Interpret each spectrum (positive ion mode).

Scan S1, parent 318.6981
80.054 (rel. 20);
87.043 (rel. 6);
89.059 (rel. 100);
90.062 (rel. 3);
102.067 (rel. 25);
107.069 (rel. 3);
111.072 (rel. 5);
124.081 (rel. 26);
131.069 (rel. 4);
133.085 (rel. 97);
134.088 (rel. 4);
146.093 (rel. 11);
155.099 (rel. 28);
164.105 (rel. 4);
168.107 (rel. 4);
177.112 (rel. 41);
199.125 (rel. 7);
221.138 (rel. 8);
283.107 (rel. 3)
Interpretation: Low-mass fragments fit 89.059 C4H9O2+, 87.043 C4H7O2+. Possible markers: 89.059 (polyethylene glycol unit). tR 3.3 min.

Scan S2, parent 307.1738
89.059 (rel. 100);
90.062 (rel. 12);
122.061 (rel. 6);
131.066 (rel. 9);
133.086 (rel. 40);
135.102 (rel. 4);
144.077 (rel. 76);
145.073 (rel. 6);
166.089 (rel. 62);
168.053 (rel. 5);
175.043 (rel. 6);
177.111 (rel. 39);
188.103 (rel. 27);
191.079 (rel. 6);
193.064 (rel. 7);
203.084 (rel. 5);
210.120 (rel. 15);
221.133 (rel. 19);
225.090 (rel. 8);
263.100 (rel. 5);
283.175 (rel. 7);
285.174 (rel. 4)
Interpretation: Low-mass fragments fit 133.086 C6H13O3+, 89.059 C4H9O2+. Possible markers: 133.086 (polyethylene glycol unit), 89.059 (polyethylene glycol unit). tR 3.2 min.

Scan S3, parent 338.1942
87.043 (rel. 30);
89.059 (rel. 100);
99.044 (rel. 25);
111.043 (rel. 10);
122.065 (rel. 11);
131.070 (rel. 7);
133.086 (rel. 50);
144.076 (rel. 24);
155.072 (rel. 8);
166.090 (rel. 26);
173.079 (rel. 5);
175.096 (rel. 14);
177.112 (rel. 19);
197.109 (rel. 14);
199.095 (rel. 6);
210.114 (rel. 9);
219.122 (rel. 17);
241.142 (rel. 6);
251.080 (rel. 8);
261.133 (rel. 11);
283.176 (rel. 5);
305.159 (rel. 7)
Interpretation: Low-mass fragments fit 144.076 C5H10N3O2+, 133.086 C6H13O3+, 131.070 C6H11O3+, 99.044 C5H7O2+, 89.059 C4H9O2+, 87.043 C4H7O2+. Possible markers: 133.086 (polyethylene glycol unit), 89.059 (polyethylene glycol unit). tR 3.2 min.

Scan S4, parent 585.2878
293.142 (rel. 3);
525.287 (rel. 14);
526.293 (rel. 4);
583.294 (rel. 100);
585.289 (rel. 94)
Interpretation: Tentative composition C24H50KO13+. This ion alone may not settle the call. tR 3.1 min.

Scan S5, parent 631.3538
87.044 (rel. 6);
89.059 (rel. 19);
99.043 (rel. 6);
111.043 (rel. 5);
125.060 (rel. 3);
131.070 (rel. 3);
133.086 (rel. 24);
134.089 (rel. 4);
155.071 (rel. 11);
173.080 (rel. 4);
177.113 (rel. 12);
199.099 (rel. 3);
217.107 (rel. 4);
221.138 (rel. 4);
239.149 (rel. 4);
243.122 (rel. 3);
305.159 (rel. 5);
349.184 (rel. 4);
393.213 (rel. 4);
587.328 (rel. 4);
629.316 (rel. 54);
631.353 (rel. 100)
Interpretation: Tentative composition C28H55O15+. A better scan would help confirm this. tR 3.2 min.

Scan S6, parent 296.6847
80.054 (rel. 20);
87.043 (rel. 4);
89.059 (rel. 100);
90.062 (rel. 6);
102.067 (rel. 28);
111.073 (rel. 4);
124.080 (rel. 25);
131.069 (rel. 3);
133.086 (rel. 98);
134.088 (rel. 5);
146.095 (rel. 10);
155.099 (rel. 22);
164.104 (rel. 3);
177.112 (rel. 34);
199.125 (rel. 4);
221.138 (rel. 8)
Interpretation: Low-mass fragments fit 89.059 C4H9O2+. Possible markers: 89.059 (polyethylene glycol unit). tR 3.2 min.

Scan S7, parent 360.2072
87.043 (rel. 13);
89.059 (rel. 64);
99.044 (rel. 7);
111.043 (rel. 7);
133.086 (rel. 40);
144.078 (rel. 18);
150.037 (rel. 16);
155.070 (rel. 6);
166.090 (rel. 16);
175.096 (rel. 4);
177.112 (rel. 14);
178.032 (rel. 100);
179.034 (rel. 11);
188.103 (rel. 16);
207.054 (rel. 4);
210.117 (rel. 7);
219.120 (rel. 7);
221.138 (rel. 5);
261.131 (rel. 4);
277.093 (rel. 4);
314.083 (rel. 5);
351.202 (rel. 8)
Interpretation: Low-mass fragments fit 155.070 C8H11O3+, 133.086 C6H13O3+, 111.043 C6H7O2+, 99.044 C5H7O2+, 89.059 C4H9O2+. Possible markers: 133.086 (polyethylene glycol unit), 89.059 (polyethylene glycol unit). tR 3.3 min.

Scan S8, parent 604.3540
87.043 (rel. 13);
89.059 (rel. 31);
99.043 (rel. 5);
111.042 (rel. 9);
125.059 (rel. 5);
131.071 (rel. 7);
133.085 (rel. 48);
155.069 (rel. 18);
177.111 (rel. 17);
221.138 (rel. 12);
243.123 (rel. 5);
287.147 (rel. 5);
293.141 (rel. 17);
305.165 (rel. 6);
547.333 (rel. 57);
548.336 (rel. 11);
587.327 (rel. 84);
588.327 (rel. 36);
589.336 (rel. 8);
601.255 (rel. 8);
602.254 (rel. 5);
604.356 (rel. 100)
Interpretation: Precursor loses NH3 to 587.327. Low-mass fragments fit 125.059 C7H9O2+, 99.043 C5H7O2+. tR 3.1 min.

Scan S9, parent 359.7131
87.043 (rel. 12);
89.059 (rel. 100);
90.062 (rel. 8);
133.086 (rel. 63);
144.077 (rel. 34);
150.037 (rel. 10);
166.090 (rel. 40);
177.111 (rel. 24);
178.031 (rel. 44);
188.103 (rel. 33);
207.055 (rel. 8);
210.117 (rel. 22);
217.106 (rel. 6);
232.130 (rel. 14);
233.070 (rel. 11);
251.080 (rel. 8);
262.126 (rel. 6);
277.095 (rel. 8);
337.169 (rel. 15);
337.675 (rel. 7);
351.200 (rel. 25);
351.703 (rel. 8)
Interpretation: Low-mass fragments fit 133.086 C6H13O3+, 89.059 C4H9O2+, 87.043 C4H7O2+. Possible markers: 133.086 (polyethylene glycol unit), 89.059 (polyethylene glycol unit). tR 3.3 min.

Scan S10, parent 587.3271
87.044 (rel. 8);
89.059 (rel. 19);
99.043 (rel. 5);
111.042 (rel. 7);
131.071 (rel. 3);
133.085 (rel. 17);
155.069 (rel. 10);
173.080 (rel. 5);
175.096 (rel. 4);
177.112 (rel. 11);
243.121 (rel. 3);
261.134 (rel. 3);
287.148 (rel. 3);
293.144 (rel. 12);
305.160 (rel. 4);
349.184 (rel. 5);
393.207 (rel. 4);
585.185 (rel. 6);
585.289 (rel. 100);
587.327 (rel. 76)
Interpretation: The ion is C26H51O14+. This ion alone may not settle the call. tR 3.1 min.

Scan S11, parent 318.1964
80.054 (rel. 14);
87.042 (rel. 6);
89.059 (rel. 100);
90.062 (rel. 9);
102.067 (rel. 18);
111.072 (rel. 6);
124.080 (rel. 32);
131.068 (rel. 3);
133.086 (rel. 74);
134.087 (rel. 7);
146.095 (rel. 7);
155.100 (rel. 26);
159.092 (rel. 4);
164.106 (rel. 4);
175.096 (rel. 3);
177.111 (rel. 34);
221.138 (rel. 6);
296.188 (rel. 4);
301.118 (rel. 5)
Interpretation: Low-mass fragments fit 89.059 C4H9O2+. Possible markers: 89.059 (polyethylene glycol unit). tR 3.3 min.

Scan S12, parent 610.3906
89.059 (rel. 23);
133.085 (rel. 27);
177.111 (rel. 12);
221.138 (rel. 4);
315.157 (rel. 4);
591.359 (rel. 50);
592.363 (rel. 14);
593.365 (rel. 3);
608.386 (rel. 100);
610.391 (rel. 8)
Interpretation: Low-mass fragments fit 133.085 C6H13O3+, 89.059 C4H9O2+. Possible markers: 133.085 (polyethylene glycol unit), 89.059 (polyethylene glycol unit). tR 3.2 min.

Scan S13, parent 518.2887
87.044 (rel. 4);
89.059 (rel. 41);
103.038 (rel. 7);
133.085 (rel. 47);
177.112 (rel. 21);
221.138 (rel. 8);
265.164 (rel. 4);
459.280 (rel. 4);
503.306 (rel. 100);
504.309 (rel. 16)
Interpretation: Low-mass fragments fit 133.085 C6H13O3+, 89.059 C4H9O2+. Possible markers: 133.085 (polyethylene glycol unit), 89.059 (polyethylene glycol unit). tR 3.0 min.

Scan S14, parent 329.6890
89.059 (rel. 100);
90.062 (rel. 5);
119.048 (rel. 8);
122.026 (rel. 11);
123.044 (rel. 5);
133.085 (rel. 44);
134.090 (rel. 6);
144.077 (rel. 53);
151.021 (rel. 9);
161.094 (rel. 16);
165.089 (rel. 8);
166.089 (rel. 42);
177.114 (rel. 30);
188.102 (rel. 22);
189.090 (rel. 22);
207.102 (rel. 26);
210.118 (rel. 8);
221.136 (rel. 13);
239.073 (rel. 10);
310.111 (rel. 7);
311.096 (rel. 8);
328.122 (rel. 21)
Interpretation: Low-mass fragments fit 89.059 C4H9O2+. Possible markers: 89.059 (polyethylene glycol unit). tR 3.3 min.

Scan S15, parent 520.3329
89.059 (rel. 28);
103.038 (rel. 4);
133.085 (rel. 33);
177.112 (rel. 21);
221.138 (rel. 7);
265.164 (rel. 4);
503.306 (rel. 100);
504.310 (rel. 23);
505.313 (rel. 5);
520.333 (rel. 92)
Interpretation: [M+NH4]+ of C22H46O12, probably undecaethylene glycol, OCCOCCOCCOCCOCCOCCOCCOCCOCCOCCOCCO. Class: Organooxygen compounds. Estimated probability 0.86. tR 3.1 min.
Structure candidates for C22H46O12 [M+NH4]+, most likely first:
undecaethylene glycol, OCCOCCOCCOCCOCCOCCOCCOCCOCCOCCOCCO (0.86)
something else (0.14)
Annotated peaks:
89.059 C4H9O2+ (piece *CCOCCO)
103.038 C4H7O3+
133.085 C6H13O3+ (piece *CCOCCOCCO)
177.112 C8H17O4+ (piece *CCOCCOCCOCCO)
221.138 C10H21O5+ (piece *CCOCCOCCOCCOCCO)
503.306 C22H47O12+ (NH3 lost)
520.333 precursor

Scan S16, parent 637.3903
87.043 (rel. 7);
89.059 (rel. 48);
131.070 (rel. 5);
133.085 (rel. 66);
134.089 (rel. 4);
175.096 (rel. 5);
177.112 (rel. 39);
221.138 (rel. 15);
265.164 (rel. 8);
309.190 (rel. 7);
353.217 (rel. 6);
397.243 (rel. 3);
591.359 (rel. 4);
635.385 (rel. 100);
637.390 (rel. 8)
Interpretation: Low-mass fragments fit 133.085 C6H13O3+, 131.070 C6H11O3+, 89.059 C4H9O2+, 87.043 C4H7O2+. Possible markers: 133.085 (polyethylene glycol unit), 89.059 (polyethylene glycol unit). tR 3.2 min.

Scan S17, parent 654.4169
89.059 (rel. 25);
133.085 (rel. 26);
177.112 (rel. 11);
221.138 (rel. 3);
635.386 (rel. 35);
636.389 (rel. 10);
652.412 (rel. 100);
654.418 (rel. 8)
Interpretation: [M+NH4]+ of C28H58O15, probably HO-PEG14-OH, OCCOCCOCCOCCOCCOCCOCCOCCOCCOCCOCCOCCOCCOCCO. Class: Organooxygen compounds. What was isolated is the M+2 isotope of that ion. Estimated probability 0.76. tR 3.2 min.

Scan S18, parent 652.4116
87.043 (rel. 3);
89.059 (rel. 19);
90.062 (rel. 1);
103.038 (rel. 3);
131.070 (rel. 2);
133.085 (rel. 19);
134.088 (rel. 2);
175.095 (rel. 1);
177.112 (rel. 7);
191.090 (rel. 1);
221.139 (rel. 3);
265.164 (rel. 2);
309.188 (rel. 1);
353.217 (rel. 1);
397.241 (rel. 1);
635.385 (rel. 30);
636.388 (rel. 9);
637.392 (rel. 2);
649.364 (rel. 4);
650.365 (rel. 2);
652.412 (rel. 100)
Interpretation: [M+NH4]+ of C28H58O15, probably HO-PEG14-OH, OCCOCCOCCOCCOCCOCCOCCOCCOCCOCCOCCOCCOCCOCCO. Class: Organooxygen compounds. Estimated probability 0.84. tR 3.3 min.
Structure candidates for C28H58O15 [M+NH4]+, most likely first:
HO-PEG14-OH, OCCOCCOCCOCCOCCOCCOCCOCCOCCOCCOCCOCCOCCOCCO (0.84)
something else (0.16)
Annotated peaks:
87.043 C4H7O2+
89.059 C4H9O2+ (piece *CCOCCO)
103.038 C4H7O3+
131.070 C6H11O3+
133.085 C6H13O3+ (piece *CCOCCOCCO)
177.112 C8H17O4+ (piece *CCOCCOCCOCCO)
191.090 C8H15O5+
265.164 C12H25O6+ (piece *CCOCCOCCOCCOCCOCCO)
309.188 C14H29O7+ (piece *CCOCCOCCOCCOCCOCCOCCO)
652.412 precursor

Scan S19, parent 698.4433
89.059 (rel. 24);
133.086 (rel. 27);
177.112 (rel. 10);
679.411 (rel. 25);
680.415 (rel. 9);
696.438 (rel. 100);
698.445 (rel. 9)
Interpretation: Low-mass fragments fit 133.086 C6H13O3+, 89.059 C4H9O2+. Possible markers: 133.086 (polyethylene glycol unit), 89.059 (polyethylene glycol unit). tR 3.3 min.

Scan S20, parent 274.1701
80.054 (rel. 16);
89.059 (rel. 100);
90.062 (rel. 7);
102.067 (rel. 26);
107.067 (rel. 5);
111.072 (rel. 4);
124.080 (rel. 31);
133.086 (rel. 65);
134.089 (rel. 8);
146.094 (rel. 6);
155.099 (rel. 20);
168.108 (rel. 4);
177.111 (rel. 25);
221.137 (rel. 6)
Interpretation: No confident match or formula. tR 3.1 min.

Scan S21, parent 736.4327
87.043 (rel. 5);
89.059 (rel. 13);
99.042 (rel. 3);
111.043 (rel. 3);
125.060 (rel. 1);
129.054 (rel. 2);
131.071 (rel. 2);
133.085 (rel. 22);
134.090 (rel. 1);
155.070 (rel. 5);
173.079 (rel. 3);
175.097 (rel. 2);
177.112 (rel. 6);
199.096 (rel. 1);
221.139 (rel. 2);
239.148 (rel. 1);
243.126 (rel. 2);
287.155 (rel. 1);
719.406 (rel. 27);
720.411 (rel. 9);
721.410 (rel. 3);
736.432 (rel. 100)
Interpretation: Tentative composition C32H66NO17+. Estimated probability 0.56. tR 3.3 min.
Annotated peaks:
87.043 C4H7O2+
89.059 C4H9O2+
111.043 C6H7O2+
129.054 C6H9O3+
131.071 C6H11O3+
133.085 C6H13O3+
155.070 C8H11O3+
173.079 C8H13O4+
177.112 C8H17O4+
199.096 C10H15O4+
239.148 C10H23O6+
736.432 precursor

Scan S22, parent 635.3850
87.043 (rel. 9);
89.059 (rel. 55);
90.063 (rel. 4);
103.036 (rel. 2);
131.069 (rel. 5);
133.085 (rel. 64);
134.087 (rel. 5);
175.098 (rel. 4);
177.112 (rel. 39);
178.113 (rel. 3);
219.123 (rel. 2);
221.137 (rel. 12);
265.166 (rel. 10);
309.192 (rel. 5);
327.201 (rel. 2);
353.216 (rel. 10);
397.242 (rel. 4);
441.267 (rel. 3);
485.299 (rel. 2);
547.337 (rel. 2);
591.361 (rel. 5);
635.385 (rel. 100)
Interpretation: [M+H]+ of C28H58O15; best candidate, uncertain: HO-PEG14-OH, OCCOCCOCCOCCOCCOCCOCCOCCOCCOCCOCCOCCOCCOCCO. Class: Organooxygen compounds. Estimated probability 0.68. tR 3.3 min.
Structure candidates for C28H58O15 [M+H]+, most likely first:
HO-PEG14-OH, OCCOCCOCCOCCOCCOCCOCCOCCOCCOCCOCCOCCOCCOCCO (0.68)
something else (0.32)
Annotated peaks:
87.043 C4H7O2+
89.059 C4H9O2+
131.069 C6H11O3+
133.085 C6H13O3+
177.112 C8H17O4+
221.137 C10H21O5+
353.216 C16H33O8+
397.242 C18H37O9+
441.267 C20H41O10+ (C8H18O5 lost)
635.385 precursor

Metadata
Organism or sample type: Homo sapiens
Instrument: maXis impact HD
Study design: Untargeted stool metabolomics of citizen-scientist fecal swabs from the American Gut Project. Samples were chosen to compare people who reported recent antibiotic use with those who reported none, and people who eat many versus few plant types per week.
Extract: 90% ethanol-water
Material: stool (fecal swab)
Method: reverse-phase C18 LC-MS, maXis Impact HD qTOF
Project: American Gut Phase 1 - Metabolomics
Tags: human, stool, fecal, metabolome
